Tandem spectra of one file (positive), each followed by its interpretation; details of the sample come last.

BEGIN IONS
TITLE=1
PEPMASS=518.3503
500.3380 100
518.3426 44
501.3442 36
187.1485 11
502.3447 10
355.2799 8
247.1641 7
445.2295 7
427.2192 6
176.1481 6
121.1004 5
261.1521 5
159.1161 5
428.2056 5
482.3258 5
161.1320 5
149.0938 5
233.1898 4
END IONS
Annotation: Best ion formula, uncertain: C27H52NO6S+. Eluted at 5.7 min.

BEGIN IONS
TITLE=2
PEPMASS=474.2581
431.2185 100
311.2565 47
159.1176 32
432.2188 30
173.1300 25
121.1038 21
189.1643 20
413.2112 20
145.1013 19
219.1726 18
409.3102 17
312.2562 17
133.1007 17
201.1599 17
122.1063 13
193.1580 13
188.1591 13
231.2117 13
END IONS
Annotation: Probably LPE 16:1, C21H42NO7P, as [M+Na]+. This ion alone may not settle the call. Eluted at 6.1 min.
Peaks:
431.2185: C19H37NaO7P+ loss of C2H5N
311.2565: C17H36NaO3+
219.1726: C13H24NaO+
193.1580: C13H21O+
189.1643: C14H21+
159.1176: C12H15+
145.1013: C11H13+
133.1007: C10H13+

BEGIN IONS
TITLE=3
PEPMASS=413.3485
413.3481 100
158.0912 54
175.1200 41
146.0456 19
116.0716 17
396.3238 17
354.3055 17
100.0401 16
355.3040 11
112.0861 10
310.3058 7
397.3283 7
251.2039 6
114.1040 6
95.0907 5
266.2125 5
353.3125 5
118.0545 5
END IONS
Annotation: Unknown. Eluted at 6.2 min.

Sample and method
Organism or sample type: Mus musculus
Acquired on: impact
Material: caecum tissue
Extract: methanol-water (1:1)
Method: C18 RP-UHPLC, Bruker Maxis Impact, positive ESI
Health: healthy
Project: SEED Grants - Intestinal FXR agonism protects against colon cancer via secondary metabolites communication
